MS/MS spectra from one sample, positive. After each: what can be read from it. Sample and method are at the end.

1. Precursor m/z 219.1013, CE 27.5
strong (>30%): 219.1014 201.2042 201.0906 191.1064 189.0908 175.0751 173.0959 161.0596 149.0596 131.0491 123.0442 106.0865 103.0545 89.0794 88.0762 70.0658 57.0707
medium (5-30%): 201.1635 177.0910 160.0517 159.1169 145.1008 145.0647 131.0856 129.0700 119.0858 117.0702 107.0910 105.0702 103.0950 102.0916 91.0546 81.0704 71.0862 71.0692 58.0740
Mass differences fit H2O to 201.0906, CO to 191.1064, CH2O to 189.0908, CH2O2 to 173.0959. Fragments with one fitting formula: 159.1169 C12H15+, 145.1008 C11H13+, 131.0856 C10H11+, 129.0700 C10H9+, 123.0442 C7H7O2+, 119.0858 C9H11+, 117.0702 C9H9+, 105.0702 C8H9+, 103.0545 C8H7+, 102.0916 C5H12NO+, 91.0546 C7H7+, 88.0762 C4H10NO+, 81.0704 C6H9+, 71.0862 C5H11+, 70.0658 C4H8N+.

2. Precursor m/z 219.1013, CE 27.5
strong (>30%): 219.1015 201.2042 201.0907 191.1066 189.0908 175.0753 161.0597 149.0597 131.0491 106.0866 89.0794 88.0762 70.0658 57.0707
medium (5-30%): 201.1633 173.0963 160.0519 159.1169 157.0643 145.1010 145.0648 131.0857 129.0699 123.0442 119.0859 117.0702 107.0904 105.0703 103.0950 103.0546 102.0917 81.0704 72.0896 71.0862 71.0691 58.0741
Mass differences fit H2O to 201.0907, CO to 191.1066, CH2O to 189.0908, CH2O2 to 173.0963. Fragments with one fitting formula: 159.1169 C12H15+, 145.1010 C11H13+, 131.0857 C10H11+, 129.0699 C10H9+, 123.0442 C7H7O2+, 119.0859 C9H11+, 117.0702 C9H9+, 105.0703 C8H9+, 103.0546 C8H7+, 102.0917 C5H12NO+, 88.0762 C4H10NO+, 81.0704 C6H9+, 71.0862 C5H11+, 70.0658 C4H8N+.

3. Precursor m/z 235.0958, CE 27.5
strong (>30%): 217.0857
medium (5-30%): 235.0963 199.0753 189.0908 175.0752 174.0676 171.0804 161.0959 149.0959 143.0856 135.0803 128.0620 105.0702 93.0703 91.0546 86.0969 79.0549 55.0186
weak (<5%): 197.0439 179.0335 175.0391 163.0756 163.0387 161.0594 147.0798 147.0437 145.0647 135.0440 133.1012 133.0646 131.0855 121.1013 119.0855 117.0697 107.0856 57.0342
Mass differences fit H2O to 217.0857, CH2O2 to 189.0908, C2H4O2 to 175.0752, C3H2O3 to 149.0959. Fragments with one fitting formula: 143.0856 C11H11+, 135.0803 C9H11O+, 105.0702 C8H9+, 93.0703 C7H9+, 91.0546 C7H7+, 86.0969 C5H12N+, 79.0549 C6H7+, 55.0186 C3H3O+.

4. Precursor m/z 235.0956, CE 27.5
strong (>30%): 235.0961 [precursor] 197.0443 179.0337 [C9H7O4+ loss of C4H8]
medium (5-30%): 151.0388 [C8H7O3+ loss of C5H8O] 141.0181 [C6H5O4+ loss of C7H10] 83.0133 [C4H3O2+]
weak (<5%): 155.0336 137.0232 [C7H5O3+ loss of C6H10O] 95.0496 55.0186
Ion C13H15O4+, likely [M+H]+ of C13H14O4; structure open. Confidence 0.75.

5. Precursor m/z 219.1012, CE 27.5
strong (>30%): 219.1014 [precursor] 181.0493 163.0388 [C9H7O3+ loss of C4H8] 135.0440 [C8H7O2+ loss of C5H8O]
medium (5-30%): 177.0545 [C10H9O3+ loss of C3H6] 107.0494 [C7H7O+] 95.0496 [C6H7O+] 79.0548 [C6H7+] 57.0707 [C4H9+]
weak (<5%): 204.0647 201.0907 109.0287 [C6H5O2+] 99.0080 91.0547 67.0550 65.0393 53.0393
The ion is C13H15O3+. Confidence 1.00.

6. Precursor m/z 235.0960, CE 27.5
strong (>30%): 235.0962 [precursor] 197.0444 179.0338 [C9H7O4+ loss of C4H8]
medium (5-30%): 151.0389 [C8H7O3+ loss of C5H8O] 141.0182 [C6H5O4+ loss of C7H10] 83.0133 [C4H3O2+] 55.0187 [C3H3O+]
weak (<5%): 169.0495 155.0336 137.0233 [C7H5O3+ loss of C6H10O] 123.0442 123.0080 95.0496 86.0970
Ion C13H15O4+, likely [M+H]+ of C13H14O4; structure open. Confidence 0.75.

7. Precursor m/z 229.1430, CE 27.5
strong (>30%): 165.1272 [C11H17O+ loss of CH2O2 + H2O] 147.1166 [C11H15+ loss of CH6O4] 135.0441 119.0493 [C8H7O+] 107.0494 [C7H7O+] 91.0547 [C7H7+] 81.0704 [C6H9+]
medium (5-30%): 229.1423 [precursor] 211.1514 211.0752 201.0544 183.0804 173.0592 165.0698 155.0853 155.0488 145.0648 [C10H9O+ loss of C2H12O3] 136.0515 123.1169 [C9H15+] 121.1012 [C9H13+] 121.0284 [C7H5O2+] 120.0570 119.0858 [C9H11+] 109.1013 [C8H13+] 107.0857 [C8H11+] 105.0701 [C8H9+] 95.0859 [C7H11+] 95.0495 [C6H7O+] 93.0701 [C7H9+] 83.0859 [C6H11+] 83.0496 [C5H7O+] 79.0546 [C6H7+] 69.0705 [C5H9+] 67.0550 [C5H7+] 55.0551 [C4H7+] 55.0185 [C3H3O+]
Probably FA 12:2;O2, C12H20O4, as [M+H]+. Confidence 0.77.

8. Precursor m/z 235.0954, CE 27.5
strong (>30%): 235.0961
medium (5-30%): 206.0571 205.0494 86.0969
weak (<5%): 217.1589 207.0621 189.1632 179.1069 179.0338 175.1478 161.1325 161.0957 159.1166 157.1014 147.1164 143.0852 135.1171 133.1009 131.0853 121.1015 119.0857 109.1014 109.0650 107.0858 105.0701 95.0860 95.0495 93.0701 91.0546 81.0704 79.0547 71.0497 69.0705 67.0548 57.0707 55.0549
Fragments with one fitting formula: 159.1166 C12H15+, 147.1164 C11H15+, 135.1171 C10H15+, 133.1009 C10H13+, 121.1015 C9H13+, 119.0857 C9H11+, 109.1014 C8H13+, 107.0858 C8H11+, 105.0701 C8H9+, 95.0860 C7H11+, 93.0701 C7H9+, 91.0546 C7H7+, 86.0969 C5H12N+, 81.0704 C6H9+, 79.0547 C6H7+.

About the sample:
Organism listed for the study: Hypericum longistylum
Acquired on: Q Exactive
Study: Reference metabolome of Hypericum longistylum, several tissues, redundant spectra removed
